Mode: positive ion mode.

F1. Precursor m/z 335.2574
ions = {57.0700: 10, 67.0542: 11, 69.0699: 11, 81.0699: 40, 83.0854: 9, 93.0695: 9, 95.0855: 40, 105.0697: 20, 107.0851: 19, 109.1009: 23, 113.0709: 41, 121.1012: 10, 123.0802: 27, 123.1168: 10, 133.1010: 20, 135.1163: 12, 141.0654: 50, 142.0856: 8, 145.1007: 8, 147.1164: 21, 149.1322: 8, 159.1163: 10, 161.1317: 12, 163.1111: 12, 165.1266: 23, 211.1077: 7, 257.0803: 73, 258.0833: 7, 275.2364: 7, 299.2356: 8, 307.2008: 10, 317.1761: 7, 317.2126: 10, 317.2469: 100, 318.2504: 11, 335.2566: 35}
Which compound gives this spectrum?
Likely formula C21H34O3 ([M+H]+, ion C21H35O3+). Elutes at 12 s.
Peak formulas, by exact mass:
- 335.2566: precursor
- 317.2469: C21H33O2+ (H2O lost)
- 299.2356: C21H31O+ (2 H2O lost)
- 275.2364: C19H31O+ (C2H4O2 lost)
- 165.1266: C11H17O+
- 163.1111: C11H15O+
- 161.1317: C12H17+
- 159.1163: C12H15+
- 149.1322: C11H17+
- 147.1164: C11H15+
- 145.1007: C11H13+
- 135.1163: C10H15+
- 133.1010: C10H13+
- 123.1168: C9H15+
- 123.0802: C8H11O+
- 121.1012: C9H13+
- 109.1009: C8H13+
- 107.0851: C8H11+
- 105.0697: C8H9+
- 95.0855: C7H11+
- 93.0695: C7H9+
- 83.0854: C6H11+
- 81.0699: C6H9+
- 69.0699: C5H9+
- 67.0542: C5H7+
- 57.0700: C4H9+

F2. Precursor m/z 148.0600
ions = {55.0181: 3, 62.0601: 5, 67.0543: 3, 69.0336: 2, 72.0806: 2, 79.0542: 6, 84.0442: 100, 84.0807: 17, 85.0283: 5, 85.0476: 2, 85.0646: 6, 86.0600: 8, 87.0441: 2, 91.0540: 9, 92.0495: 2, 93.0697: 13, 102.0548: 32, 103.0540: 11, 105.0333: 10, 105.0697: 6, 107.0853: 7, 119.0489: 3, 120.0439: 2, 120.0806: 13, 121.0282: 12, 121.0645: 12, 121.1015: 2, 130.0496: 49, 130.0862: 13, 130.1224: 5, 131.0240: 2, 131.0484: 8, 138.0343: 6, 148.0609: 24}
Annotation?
Tentatively glutamic acid, NC(CCC(=O)O)C(=O)O (C5H9NO4, [M+H]+). Class: Carboxylic acids and derivatives. Elutes at 22 s.
Peak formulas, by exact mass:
- 148.0609: precursor
- 130.0496: C5H8NO3+ (H2O lost)
- 102.0548: C4H8NO2+ (CH2O2 lost)
- 86.0600: C4H8NO+ (CH2O3 lost)
- 85.0283: C4H5O2+ (CH5NO2 lost)
- 84.0442: C4H6NO+ (CH2O2 + H2O lost)
- 62.0601: C2H8NO+ (C3H2O3 lost)
Structure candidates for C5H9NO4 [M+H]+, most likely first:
- glutamic acid, NC(CCC(=O)O)C(=O)O 56%
- something else 44%

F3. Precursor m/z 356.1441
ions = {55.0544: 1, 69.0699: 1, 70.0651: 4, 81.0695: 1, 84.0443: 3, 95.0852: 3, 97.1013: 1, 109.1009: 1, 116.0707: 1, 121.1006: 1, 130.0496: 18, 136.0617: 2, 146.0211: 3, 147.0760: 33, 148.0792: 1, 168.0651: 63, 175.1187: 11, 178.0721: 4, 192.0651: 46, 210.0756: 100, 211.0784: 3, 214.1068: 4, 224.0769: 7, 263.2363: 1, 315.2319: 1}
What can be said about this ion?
Fragments with one fitting formula: 168.0651 C8H10NO3+, 147.0760 C5H11N2O3+, 130.0496 C5H8NO3+. Candidate ion formulas, none certain: C15H22N3O7+ (84% of fragment height). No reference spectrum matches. Elutes at 30 s.

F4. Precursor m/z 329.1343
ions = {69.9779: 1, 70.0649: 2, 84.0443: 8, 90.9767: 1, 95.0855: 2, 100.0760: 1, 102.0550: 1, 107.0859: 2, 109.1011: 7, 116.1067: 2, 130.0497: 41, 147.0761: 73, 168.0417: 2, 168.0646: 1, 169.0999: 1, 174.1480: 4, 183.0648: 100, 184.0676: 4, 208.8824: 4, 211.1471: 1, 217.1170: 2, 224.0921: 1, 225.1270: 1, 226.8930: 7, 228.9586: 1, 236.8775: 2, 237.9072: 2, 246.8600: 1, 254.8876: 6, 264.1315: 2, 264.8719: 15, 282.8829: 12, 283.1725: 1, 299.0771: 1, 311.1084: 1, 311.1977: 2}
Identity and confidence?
Likely formula C14H20N2O7 ([M+H]+, ion C14H21N2O7+). Class: Carboxylic acids and derivatives. Elutes at 39 s.
Peak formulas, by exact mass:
- 183.0648: C9H11O4+
- 147.0761: C5H11N2O3+
- 130.0497: C5H8NO3+
- 109.1011: C8H13+
- 84.0443: C4H6NO+

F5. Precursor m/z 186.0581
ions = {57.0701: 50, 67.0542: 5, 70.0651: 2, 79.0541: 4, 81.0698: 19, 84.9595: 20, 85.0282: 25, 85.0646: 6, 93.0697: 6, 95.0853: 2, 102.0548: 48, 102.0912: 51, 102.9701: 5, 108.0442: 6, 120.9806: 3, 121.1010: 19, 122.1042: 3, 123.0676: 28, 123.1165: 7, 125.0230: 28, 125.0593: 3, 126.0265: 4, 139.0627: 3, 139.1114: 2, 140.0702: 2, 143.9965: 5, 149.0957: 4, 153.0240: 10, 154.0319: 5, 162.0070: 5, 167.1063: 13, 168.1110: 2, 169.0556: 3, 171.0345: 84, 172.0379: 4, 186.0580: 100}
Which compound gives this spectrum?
Likely formula C8H11NO2S ([M+H]+, ion C8H12NO2S+). Elutes at 59 s.
Peak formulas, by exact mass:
- 186.0580: precursor
- 171.0345: C7H9NO2S+•
- 154.0319: C7H8NOS+ (CH4O lost)
- 153.0240: C7H7NOS+•
- 123.0676: C7H9NO+•
- 108.0442: C6H6NO+ (C2H6OS lost)
- 102.0548: C4H8NO2+ (C4H4S lost)
- 93.0697: C7H9+ (CH3NO2S lost)
- 85.0646: C5H9O+
- 85.0282: C4H5O2+
- 81.0698: C6H9+
- 79.0541: C6H7+
- 67.0542: C5H7+
- 57.0701: C4H9+

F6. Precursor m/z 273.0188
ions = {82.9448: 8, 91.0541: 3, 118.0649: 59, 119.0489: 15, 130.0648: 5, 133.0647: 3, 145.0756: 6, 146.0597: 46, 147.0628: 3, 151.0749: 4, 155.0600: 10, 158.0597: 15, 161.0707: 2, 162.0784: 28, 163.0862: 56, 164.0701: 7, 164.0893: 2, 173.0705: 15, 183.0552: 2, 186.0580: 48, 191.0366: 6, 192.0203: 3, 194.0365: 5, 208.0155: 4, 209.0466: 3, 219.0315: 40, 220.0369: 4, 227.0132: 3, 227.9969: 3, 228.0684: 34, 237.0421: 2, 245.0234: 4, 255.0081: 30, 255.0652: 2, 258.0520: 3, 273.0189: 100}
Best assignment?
Likely formula C11H10Cl2N2O2 ([M+H]+, ion C11H11Cl2N2O2+). Elutes at 62 s.
Peak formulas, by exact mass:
- 273.0189: precursor
- 255.0081: C11H9Cl2N2O+ (H2O lost)
- 245.0234: C10H11Cl2N2O+ (CO lost)
- 237.0421: C11H10ClN2O2+ (HCl lost)
- 227.9969: C10H8Cl2NO+ (CH3NO lost)
- 227.0132: C10H9Cl2N2+ (CH2O2 lost)
- 219.0315: C11H8ClN2O+ (H3ClO lost)
- 209.0466: C10H10ClN2O+ (CHClO lost)
- 208.0155: C10H7ClNO2+ (CH4ClN lost)
- 194.0365: C10H9ClNO+ (CH2ClNO lost)
- 192.0203: C10H7ClNO+ (CH4ClNO lost)
- 191.0366: C10H8ClN2+ (CH3ClO2 lost)
- 173.0705: C10H9N2O+ (CH2Cl2O lost)
- 164.0701: C9H10NO2+
- 163.0862: C9H11N2O+
- 162.0784: C9H10N2O+•
- 161.0707: C9H9N2O+
- 158.0597: C10H8NO+
- 155.0600: C10H7N2+
- 151.0749: C9H11O2+
- 146.0597: C9H8NO+
- 145.0756: C9H9N2+
- 133.0647: C9H9O+
- 130.0648: C9H8N+
- 119.0489: C8H7O+
- 118.0649: C8H8N+
- 91.0541: C7H7+
- 82.9448: CHCl2+

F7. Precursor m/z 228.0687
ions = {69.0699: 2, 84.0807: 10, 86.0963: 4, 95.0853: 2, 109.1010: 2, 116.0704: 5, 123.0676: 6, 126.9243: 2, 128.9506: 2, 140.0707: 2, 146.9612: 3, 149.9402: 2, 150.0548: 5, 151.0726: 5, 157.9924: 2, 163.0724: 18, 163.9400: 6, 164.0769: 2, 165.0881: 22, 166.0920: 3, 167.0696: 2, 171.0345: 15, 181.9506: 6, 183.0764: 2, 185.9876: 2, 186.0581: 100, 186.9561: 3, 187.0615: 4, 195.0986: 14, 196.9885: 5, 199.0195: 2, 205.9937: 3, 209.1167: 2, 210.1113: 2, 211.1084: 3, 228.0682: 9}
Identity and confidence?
Neutral losses: C2H2O to 186.0581. Fragments with one fitting formula: 116.0704 C5H10NO2+, 84.0807 C5H10N+. Candidate ion formulas, none certain: C10H14NO3S+ (45% of fragment height). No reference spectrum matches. Elutes at 64 s.

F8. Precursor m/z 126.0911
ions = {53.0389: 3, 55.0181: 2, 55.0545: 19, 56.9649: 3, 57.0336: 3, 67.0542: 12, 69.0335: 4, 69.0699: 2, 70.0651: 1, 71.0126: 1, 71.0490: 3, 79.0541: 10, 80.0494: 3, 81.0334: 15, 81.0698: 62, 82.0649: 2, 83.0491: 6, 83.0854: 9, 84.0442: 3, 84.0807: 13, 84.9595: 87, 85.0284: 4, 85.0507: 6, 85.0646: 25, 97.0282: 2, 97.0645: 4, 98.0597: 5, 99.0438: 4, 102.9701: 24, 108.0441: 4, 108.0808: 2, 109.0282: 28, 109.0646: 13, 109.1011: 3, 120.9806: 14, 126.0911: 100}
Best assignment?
The ion is C7H12NO+. Elutes at 96 s.
Peak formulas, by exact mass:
- 126.0911: precursor
- 109.0646: C7H9O+ (NH3 lost)
- 98.0597: C5H8NO+ (C2H4 lost)
- 97.0645: C6H9O+ (CH3N lost)
- 85.0646: C5H9O+ (C2H3N lost)
- 84.0807: C5H10N+ (C2H2O lost)
- 83.0854: C6H11+ (HNCO lost)
- 83.0491: C5H7O+ (C2H5N lost)
- 81.0698: C6H9+ (CH3NO lost)
- 81.0334: C5H5O+ (C2H7N lost)
- 79.0541: C6H7+ (CH5NO lost)
- 69.0335: C4H5O+ (C3H7N lost)
- 67.0542: C5H7+ (C2H5NO lost)
- 55.0545: C4H7+ (C3H5NO lost)

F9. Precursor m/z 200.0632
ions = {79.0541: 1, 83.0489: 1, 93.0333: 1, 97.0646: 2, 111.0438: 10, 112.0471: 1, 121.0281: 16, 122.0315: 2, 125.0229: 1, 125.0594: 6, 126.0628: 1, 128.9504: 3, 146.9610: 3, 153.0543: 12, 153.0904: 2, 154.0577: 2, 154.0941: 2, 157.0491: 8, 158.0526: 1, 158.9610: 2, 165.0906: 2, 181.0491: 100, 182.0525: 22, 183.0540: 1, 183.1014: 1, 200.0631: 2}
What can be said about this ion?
Likely formula C9H10O5 ([M+H]+, ion C9H11O5+). What was isolated is the M+1 isotope of that ion. Elutes at 115 s.

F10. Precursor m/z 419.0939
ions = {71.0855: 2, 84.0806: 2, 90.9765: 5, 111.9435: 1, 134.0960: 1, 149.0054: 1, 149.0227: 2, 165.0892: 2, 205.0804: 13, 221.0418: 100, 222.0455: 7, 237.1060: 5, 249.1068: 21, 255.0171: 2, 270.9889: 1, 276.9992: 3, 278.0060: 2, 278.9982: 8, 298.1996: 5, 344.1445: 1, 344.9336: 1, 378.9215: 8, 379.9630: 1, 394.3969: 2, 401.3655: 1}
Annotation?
Tentative composition C18H20NaO10+. This ion alone may not settle the call. Elutes at 118 s.
Peak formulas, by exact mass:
- 221.0418: C9H10NaO5+

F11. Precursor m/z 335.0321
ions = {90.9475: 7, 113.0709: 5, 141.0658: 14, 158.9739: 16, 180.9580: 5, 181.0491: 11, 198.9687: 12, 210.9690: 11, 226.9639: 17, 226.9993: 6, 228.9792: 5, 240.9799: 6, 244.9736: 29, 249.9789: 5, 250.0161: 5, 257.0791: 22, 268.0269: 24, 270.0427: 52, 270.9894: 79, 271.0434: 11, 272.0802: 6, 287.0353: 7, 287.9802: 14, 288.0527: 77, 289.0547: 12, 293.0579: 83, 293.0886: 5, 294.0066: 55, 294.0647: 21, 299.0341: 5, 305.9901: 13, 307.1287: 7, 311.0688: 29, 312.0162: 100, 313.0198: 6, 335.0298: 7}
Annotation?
Fragments with one fitting formula: 113.0709 C5H9N2O+. No confident formula. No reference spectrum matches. Elutes at 128 s.

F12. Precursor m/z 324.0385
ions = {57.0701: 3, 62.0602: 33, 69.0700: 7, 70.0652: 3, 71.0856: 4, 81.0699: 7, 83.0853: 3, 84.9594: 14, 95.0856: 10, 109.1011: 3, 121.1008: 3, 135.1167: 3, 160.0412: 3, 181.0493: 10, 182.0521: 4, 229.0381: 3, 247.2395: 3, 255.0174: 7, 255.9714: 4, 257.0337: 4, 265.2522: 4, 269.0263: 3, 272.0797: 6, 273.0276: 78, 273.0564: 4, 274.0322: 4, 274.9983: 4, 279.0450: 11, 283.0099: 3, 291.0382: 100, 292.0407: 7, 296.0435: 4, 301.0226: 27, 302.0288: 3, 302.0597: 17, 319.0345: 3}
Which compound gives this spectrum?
Fragments with one fitting formula: 95.0856 C7H11+, 81.0699 C6H9+, 69.0700 C5H9+, 62.0602 C2H8NO+. No confident formula. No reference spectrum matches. Elutes at 136 s.

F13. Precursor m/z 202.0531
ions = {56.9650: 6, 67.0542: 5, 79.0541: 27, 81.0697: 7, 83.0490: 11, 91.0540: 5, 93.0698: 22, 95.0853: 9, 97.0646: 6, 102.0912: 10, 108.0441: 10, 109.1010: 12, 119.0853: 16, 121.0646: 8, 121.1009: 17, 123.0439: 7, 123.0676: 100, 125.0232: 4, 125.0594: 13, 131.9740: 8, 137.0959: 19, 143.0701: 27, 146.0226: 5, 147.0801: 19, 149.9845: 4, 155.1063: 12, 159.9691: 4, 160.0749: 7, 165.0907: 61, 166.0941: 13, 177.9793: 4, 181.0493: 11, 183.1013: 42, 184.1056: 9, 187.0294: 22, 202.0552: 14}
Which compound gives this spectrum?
Fragments with one fitting formula: 143.0701 C7H11O3+, 125.0594 C7H9O2+, 123.0439 C7H7O2+, 121.0646 C8H9O+, 108.0441 C6H6NO+, 97.0646 C6H9O+, 95.0853 C7H11+, 93.0698 C7H9+, 83.0490 C5H7O+, 81.0697 C6H9+, 79.0541 C6H7+, 67.0542 C5H7+. No confident formula. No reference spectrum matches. Elutes at 137 s.

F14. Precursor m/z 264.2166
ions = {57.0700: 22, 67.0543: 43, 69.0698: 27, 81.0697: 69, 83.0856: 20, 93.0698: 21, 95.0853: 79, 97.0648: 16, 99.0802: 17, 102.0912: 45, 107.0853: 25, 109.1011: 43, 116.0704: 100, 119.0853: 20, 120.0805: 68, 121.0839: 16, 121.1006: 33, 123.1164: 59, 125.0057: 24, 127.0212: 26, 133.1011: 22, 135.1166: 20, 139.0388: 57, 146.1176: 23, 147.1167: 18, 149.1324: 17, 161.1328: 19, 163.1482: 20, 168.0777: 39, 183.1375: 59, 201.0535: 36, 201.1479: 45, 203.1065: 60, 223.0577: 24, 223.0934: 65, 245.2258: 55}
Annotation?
Fragments with one fitting formula: 146.1176 C7H16NO2+, 102.0912 C5H12NO+, 57.0700 C4H9+. Candidate ion formulas, none certain: C13H30NO4+ (71% of fragment height). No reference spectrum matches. Elutes at 140 s.

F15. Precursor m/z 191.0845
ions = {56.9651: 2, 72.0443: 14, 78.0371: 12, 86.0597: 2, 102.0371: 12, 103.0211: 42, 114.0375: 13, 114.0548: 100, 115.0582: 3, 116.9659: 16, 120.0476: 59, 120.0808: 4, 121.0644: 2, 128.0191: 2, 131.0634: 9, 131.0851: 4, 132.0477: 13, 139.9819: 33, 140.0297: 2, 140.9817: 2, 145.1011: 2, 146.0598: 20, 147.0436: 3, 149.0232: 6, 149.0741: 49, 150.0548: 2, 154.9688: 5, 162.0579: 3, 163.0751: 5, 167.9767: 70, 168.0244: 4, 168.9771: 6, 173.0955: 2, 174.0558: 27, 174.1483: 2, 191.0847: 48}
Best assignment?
Likely formula C7H14N2O2S ([M+H]+, ion C7H15N2O2S+). Class: Carboxylic acids and derivatives. Elutes at 157 s.
Peak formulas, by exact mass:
- 191.0847: precursor
- 149.0741: C5H13N2OS+ (C2H2O lost)
- 132.0477: C5H10NOS+ (C2H5NO lost)
- 131.0634: C5H11N2S+ (C2H4O2 lost)
- 120.0476: C4H10NOS+ (C3H5NO lost)
- 114.0548: C5H8NO2+ (C2H7NS lost)
- 114.0375: C5H8NS+ (C2H7NO2 lost)
- 103.0211: C4H7OS+ (C3H8N2O lost)
- 102.0371: C4H8NS+ (C3H7NO2 lost)
- 78.0371: C2H8NS+
- 72.0443: C3H6NO+
Structure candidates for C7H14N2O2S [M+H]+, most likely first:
- S-[2-(3-aminopropanoylamino)ethyl] ethanethioate, CC(=O)SCCNC(=O)CCN 18%
- CC(=O)NCCC(=O)SCCN (in silico) 3%
- something else 79%

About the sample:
Organism: Alternaria
Mass spectrometer: Q Exactive
Sample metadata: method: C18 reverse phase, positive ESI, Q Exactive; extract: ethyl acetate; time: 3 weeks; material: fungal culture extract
Study: Chemical and Genetic Fungal Diversity
